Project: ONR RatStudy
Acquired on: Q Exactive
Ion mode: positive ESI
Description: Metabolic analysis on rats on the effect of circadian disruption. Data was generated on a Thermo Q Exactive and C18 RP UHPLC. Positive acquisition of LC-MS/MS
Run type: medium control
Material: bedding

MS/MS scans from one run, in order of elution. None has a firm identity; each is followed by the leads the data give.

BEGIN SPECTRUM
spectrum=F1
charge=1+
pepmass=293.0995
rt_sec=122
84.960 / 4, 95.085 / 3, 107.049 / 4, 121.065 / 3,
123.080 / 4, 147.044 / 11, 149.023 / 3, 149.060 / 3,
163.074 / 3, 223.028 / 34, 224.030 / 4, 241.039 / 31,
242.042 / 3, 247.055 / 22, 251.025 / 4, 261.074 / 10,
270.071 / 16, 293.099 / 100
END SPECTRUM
Reads as calcium adduct ion (CaC13H21N2OS+).

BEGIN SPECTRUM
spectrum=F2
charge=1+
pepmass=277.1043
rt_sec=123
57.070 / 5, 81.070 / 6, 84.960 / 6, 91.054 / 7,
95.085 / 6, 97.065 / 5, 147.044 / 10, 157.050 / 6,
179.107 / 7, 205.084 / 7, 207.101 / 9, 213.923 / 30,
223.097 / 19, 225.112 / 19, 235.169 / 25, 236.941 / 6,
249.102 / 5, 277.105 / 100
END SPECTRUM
Fragments with one fitting formula: 95.085 C7H11+, 91.054 C7H7+, 81.070 C6H9+, 57.070 C4H9+. Often a marker: 91.054 (benzyl or tropylium); isomers are possible. No confident formula. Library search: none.

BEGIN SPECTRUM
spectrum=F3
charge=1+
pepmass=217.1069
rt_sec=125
83.049 / 13 = C5H7O+, 85.029 / 13 = C4H5O2+, 89.060 / 14 = C4H9O2+, 97.029 / 15 = C5H5O2+,
101.060 / 13 = C5H9O2+, 111.044 / 62 = C6H7O2+, 129.055 / 17 = C6H9O3+, 129.070 / 13,
151.076 / 13 = C9H11O2+, 153.091 / 14 = C9H13O2+, 155.070 / 93 = C8H11O3+, 169.086 / 15 = C9H13O3+,
173.081 / 90 = C8H13O4+, 177.089 / 53, 187.076 / 21, 194.944 / 28,
199.097 / 18 = C10H15O4+, 217.106 / 100 = C10H17O5+ (precursor)
END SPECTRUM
Best ion formula, uncertain: C10H17O5+.

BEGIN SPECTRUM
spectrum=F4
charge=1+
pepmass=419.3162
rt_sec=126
57.070 / 35 = C4H9+, 70.065 / 4, 71.086 / 100 = C5H11+, 72.089 / 4,
76.014 / 4, 85.101 / 68 = C6H13+, 90.977 / 7, 149.023 / 77 = C8H5O3+,
161.059 / 5 = C10H9O2+, 167.034 / 4, 233.748 / 4, 300.375 / 4,
377.745 / 4
END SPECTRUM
C26H43O4+; most likely C26H42O4 as [M+H]+. No structure assigned.
Possible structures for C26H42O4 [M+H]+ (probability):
- Diisononyl phthalate, CC(C)CCCCCCOC(=O)c1ccccc1C(=O)OCCCCCCC(C)C (0.30)
- Bis(3,5,5-trimethylhexyl) phthalate, CC(CCOC(=O)c1ccccc1C(=O)OCCC(C)CC(C)(C)C)CC(C)(C)C (0.05)
- bis(2,4-dimethylheptyl) benzene-1,2-dicarboxylate, CCCC(C)CC(C)COC(=O)c1ccccc1C(=O)OCC(C)CC(C)CCC (0.03)
- other (0.62)

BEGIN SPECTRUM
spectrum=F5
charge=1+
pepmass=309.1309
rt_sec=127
57.034 / 1, 85.028 / 9 = C4H5O2+, 137.060 / 1, 147.044 / 8 = C9H7O2+,
204.076 / 21 = C10H13NaO3+•, 205.079 / 2, 269.072 / 2, 276.095 / 1,
277.104 / 55 = C13H18NaO5+, 278.108 / 9, 309.131 / 100 = C14H22NaO6+ (precursor)
END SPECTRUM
Best ion formula, uncertain: C14H22NaO6+.

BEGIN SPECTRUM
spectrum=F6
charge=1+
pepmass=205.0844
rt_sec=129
56.965 / 15, 67.055 / 7 = C5H7+, 81.070 / 17 = C6H9+, 87.044 / 14 = C4H7O2+,
95.085 / 22 = C7H11+, 97.065 / 12 = C6H9O+, 109.101 / 7 = C8H13+, 123.080 / 71 = C8H11O+,
139.982 / 24, 141.091 / 51 = C8H13O2+, 141.978 / 16, 149.023 / 7,
159.081 / 8, 161.059 / 15, 163.941 / 12, 175.075 / 17,
187.075 / 22, 205.084 / 100 = C10H14NaO3+ (precursor)
END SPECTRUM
C10H14NaO3+; most likely C10H14O3 as [M+Na]+. No structure assigned. This scan alone may not settle the call.
Possible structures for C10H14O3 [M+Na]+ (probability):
- Dihydroconiferyl alcohol, COc1cc(CCCO)ccc1O (0.23)
- other (0.77)

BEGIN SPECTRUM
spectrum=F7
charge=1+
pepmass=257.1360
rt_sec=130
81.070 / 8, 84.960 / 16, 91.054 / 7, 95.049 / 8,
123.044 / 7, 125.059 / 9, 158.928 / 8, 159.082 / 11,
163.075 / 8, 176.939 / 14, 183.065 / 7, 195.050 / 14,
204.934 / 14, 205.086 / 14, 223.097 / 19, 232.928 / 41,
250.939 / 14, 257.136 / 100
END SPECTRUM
Fragments with one fitting formula: 91.054 C7H7+, 81.070 C6H9+. Often a marker: 91.054 (benzyl or tropylium); isomers are possible. No confident formula. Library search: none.

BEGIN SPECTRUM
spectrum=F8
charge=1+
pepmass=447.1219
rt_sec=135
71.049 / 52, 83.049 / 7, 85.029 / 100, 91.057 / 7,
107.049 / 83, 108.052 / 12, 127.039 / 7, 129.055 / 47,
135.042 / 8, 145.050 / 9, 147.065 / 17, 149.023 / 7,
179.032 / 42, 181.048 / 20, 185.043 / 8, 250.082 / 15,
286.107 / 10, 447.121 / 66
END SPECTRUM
Fragments with one fitting formula: 85.029 C4H5O2+, 71.049 C4H7O+. No confident formula. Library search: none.

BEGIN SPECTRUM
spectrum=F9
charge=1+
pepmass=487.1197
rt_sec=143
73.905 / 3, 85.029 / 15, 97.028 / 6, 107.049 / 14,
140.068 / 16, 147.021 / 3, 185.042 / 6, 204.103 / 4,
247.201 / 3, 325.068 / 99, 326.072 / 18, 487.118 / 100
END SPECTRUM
Losses from the precursor: C6H10O5 to 325.068. Fragments with one fitting formula: 85.029 C4H5O2+. No confident formula. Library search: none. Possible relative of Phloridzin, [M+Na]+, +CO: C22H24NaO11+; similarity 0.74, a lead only.

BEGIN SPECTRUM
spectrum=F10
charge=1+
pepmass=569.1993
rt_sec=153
97.028 / 5 = C5H5O2+, 105.034 / 6 = C7H5O+, 107.049 / 37 = C7H7O+, 137.060 / 4 = C8H9O2+,
145.050 / 4 = C6H9O4+, 175.036 / 9 = C8H8NaO3+, 205.047 / 100 = C9H10NaO4+, 206.051 / 9,
219.063 / 36 = C10H12NaO4+, 220.067 / 5, 267.087 / 2, 569.199 / 40 = C28H34NaO11+ (precursor)
END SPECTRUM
Best ion formula, uncertain: C28H34NaO11+.

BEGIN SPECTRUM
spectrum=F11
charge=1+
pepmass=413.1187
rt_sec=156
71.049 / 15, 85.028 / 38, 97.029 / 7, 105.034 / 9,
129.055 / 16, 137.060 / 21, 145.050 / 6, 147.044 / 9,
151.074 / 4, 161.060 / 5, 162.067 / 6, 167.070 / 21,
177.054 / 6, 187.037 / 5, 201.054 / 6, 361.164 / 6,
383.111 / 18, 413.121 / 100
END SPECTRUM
Ranked ion formulas (unconfirmed): C17H21N2O10+, score 0.69. Top candidate: [M+H]+ of C17H20N2O10. If C17H21N2O10+: assigned ions: 383.111 C16H19N2O9+, 201.054 C12H9O3+, 167.070 C9H11O3+, 161.060 C10H9O2+, 151.074 C9H11O2+, 147.044 C9H7O2+, 145.050 C6H9O4+, 137.060 C8H9O2+, 129.055 C6H9O3+, 105.034 C7H5O+, 97.029 C5H5O2+, 85.028 C4H5O2+, 71.049 C4H7O+. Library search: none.

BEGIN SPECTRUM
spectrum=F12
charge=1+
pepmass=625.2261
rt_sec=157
81.892 / 4, 85.029 / 5 = C4H5O2+, 103.930 / 5, 142.120 / 4,
175.037 / 79 = C8H8NaO3+, 205.047 / 100 = C9H10NaO4+, 206.051 / 6, 229.797 / 5,
273.075 / 8, 323.980 / 5, 377.107 / 5, 389.894 / 5,
428.144 / 8, 625.224 / 47 = C31H38NaO12+ (precursor)
END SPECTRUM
C31H38NaO12+; most likely C31H38O12 as [M+Na]+. No structure assigned.

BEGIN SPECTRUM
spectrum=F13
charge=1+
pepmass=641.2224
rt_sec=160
124.884 / 5, 137.060 / 20 = C8H9O2+, 146.897 / 5, 151.039 / 6 = C8H7O3+,
175.037 / 20 = C8H8NaO3+, 184.124 / 5, 189.053 / 6 = C9H10NaO3+, 201.051 / 6,
205.047 / 100 = C9H10NaO4+, 206.050 / 10, 206.887 / 5, 273.077 / 7 = C15H13O5+,
641.217 / 24 = C31H38NaO13+ (precursor)
END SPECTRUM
C31H38NaO13+; most likely C31H38O13 as [M+Na]+. No structure assigned. This scan alone may not settle the call.

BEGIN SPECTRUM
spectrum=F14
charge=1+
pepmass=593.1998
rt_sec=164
91.057 / 4, 137.060 / 12 = C8H9O2+, 147.044 / 3, 159.042 / 4 = C8H8NaO2+,
175.037 / 71 = C8H8NaO3+, 176.041 / 3, 219.063 / 5 = C10H12NaO4+, 304.254 / 2,
319.927 / 2, 355.069 / 3, 385.126 / 9, 399.142 / 10,
405.188 / 10, 418.362 / 2, 543.299 / 2, 593.199 / 100 = C30H34NaO11+ (precursor)
END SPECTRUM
C30H34NaO11+; most likely C30H34O11 as [M+Na]+. No structure assigned.

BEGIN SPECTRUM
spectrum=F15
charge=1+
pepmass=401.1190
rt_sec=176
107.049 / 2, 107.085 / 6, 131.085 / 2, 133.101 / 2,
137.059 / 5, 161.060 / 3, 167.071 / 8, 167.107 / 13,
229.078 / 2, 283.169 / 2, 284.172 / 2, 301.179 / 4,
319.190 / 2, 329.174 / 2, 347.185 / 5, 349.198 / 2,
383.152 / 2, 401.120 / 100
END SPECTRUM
Fragments with one fitting formula: 133.101 C10H13+, 131.085 C10H11+, 107.085 C8H11+, 107.049 C7H7O+. No confident formula. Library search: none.

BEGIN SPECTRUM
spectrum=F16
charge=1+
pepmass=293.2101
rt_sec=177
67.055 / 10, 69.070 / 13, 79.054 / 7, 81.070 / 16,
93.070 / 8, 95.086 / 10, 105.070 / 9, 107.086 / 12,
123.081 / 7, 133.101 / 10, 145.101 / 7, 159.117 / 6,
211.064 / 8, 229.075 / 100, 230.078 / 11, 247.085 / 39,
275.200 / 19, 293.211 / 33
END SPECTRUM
Ion formula C18H29O3+; adduct and structure open. Much of the strong signal is not assigned to this ion.

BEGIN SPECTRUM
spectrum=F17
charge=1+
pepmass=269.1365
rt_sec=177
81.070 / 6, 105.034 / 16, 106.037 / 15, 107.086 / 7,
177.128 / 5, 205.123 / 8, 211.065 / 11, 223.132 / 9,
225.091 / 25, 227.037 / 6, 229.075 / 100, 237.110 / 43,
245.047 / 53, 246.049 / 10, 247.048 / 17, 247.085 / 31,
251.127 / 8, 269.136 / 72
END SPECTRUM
Losses from the precursor: CH4O to 237.110. Fragments with one fitting formula: 107.086 C8H11+, 81.070 C6H9+. No confident formula. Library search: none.

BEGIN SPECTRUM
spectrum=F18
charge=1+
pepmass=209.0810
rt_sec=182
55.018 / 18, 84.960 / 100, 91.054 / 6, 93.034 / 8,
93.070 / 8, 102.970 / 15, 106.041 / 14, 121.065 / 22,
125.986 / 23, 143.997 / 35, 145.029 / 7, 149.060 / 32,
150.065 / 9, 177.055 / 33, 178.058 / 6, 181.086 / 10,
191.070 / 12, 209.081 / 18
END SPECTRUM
Ion formula C11H13O4+; adduct and structure open. This scan alone may not settle the call. Much of the strong signal is not assigned to this ion.

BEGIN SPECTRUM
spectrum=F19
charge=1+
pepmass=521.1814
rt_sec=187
121.028 / 100 = C7H5O2+, 122.032 / 5, 137.060 / 6 = C8H9O2+, 229.086 / 6 = C14H13O3+,
263.106 / 4 = C18H15O2+, 279.087 / 2, 291.102 / 5 = C19H15O3+, 308.104 / 3,
319.098 / 3, 323.128 / 4, 351.123 / 12 = C21H19O5+, 352.127 / 3,
368.125 / 4, 383.149 / 25 = C22H23O6+, 384.153 / 6
END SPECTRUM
C29H29O9+; most likely C29H28O9 as [M+H]+. No structure assigned.

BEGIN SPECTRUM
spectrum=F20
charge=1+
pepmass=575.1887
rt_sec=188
121.028 / 2 = C7H5O2+, 126.957 / 2, 131.049 / 7 = C9H7O+, 132.053 / 2,
137.060 / 12 = C8H9O2+, 151.039 / 2 = C8H7O3+, 161.060 / 2 = C10H9O2+, 163.075 / 2 = C10H11O2+,
167.070 / 10 = C9H11O3+, 181.050 / 2 = C9H9O4+, 185.057 / 2 = C10H10NaO2+, 200.045 / 2 = C10H9NaO3+•,
201.053 / 3 = C10H10NaO3+, 215.068 / 9 = C11H12NaO3+, 216.075 / 2, 297.111 / 2,
451.656 / 2, 575.189 / 100 = C30H32NaO10+ (precursor)
END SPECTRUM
Best ion formula, uncertain: C30H32NaO10+. This ion alone may not settle the call.

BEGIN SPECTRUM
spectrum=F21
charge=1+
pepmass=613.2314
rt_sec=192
137.060 / 14 = C8H9O2+, 145.065 / 6 = C10H9O+, 147.044 / 7 = C9H7O2+, 161.060 / 11 = C10H9O2+,
167.070 / 100 = C9H11O3+, 168.074 / 8, 173.060 / 23 = C11H9O2+, 179.070 / 5 = C10H11O3+,
181.050 / 43 = C9H9O4+, 191.070 / 11 = C11H11O3+, 205.086 / 8 = C12H13O3+, 207.065 / 5 = C11H11O4+,
209.081 / 5 = C11H13O4+, 233.081 / 9 = C13H13O4+, 235.097 / 10 = C13H15O4+, 385.128 / 12 = C21H21O7+,
387.145 / 6 = C21H23O7+, 613.228 / 6 = C32H37O12+ (precursor)
END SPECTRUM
Best ion formula, uncertain: C32H37O12+. Class: Furanoid lignans.

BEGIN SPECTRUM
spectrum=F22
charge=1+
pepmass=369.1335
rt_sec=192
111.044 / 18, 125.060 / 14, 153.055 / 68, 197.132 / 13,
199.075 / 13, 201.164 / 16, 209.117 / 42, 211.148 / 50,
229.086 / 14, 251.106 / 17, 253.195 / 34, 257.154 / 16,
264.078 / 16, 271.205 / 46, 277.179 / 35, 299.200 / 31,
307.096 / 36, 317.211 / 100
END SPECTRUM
No confident formula. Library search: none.

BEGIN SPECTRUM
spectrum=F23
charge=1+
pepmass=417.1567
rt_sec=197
71.049 / 10 = C4H7O+, 107.049 / 8 = C7H7O+, 107.086 / 8 = C8H11+, 131.049 / 11 = C9H7O+,
132.057 / 13 = C9H8O+•, 160.052 / 11 = C10H8O2+•, 161.060 / 29 = C10H9O2+, 167.070 / 100 = C9H11O3+,
168.074 / 17, 173.060 / 19 = C11H9O2+, 181.050 / 35 = C9H9O4+, 191.070 / 15 = C11H11O3+,
192.078 / 24 = C11H12O3+•, 205.086 / 8 = C12H13O3+, 233.080 / 12 = C13H13O4+, 271.096 / 18 = C16H15O4+,
367.082 / 30, 417.154 / 20 = C22H25O8+ (precursor)
END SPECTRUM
Best ion formula, uncertain: C22H25O8+. This scan alone may not settle the call.
Possible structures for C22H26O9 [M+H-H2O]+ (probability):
- Ciwujiatone, COc1cc(C(=O)C2COC(c3cc(OC)c(O)c(OC)c3)C2CO)cc(OC)c1O (0.31)
- other (0.69)

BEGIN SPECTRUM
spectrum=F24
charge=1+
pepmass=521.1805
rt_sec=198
107.049 / 11 = C7H7O+, 121.028 / 70 = C7H5O2+, 137.060 / 9 = C8H9O2+, 167.070 / 18 = C9H11O3+,
201.091 / 7 = C13H13O2+, 229.086 / 16 = C14H13O3+, 231.101 / 11 = C14H15O3+, 263.107 / 8 = C18H15O2+,
291.101 / 13 = C19H15O3+, 308.103 / 6, 319.097 / 9 = C20H15O4+, 323.127 / 11 = C20H19O4+,
336.100 / 6, 351.122 / 12 = C21H19O5+, 353.100 / 6, 368.125 / 15 = C21H20O6+•,
383.149 / 100 = C22H23O6+, 384.152 / 26
END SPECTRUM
C29H29O9+; most likely C29H28O9 as [M+H]+. No structure assigned.

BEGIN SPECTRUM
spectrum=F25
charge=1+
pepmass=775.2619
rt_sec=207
107.049 / 4 = C7H7O+, 114.909 / 4, 121.029 / 9 = C7H5O2+, 131.049 / 6 = C9H7O+,
137.060 / 21 = C8H9O2+, 151.040 / 5 = C8H7O3+, 157.065 / 4 = C11H9O+, 161.060 / 7 = C10H9O2+,
163.075 / 7 = C10H11O2+, 167.070 / 40 = C9H11O3+, 175.036 / 24 = C8H8NaO3+, 177.055 / 5 = C10H9O3+,
181.050 / 22 = C9H9O4+, 191.070 / 23 = C11H11O3+, 193.085 / 5 = C11H13O3+, 205.047 / 100 = C9H10NaO4+,
337.107 / 5 = C20H17O5+, 357.135 / 6 = C20H21O6+
END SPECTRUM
Likely COc1cc(C(O)C(CO)Oc2c(OC)cc(C3OCC(C(O)c4cc(OC)c(O)c(OC)c4)C3COC(=O)c3ccc(O)cc3)cc2OC)ccc1O (C39H44O15, [M+Na]+).
Possible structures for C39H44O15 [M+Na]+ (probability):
- COc1cc(C(O)C(CO)Oc2c(OC)cc(C3OCC(C(O)c4cc(OC)c(O)c(OC)c4)C3COC(=O)c3ccc(O)cc3)cc2OC)ccc1O (0.73)
- other (0.27)
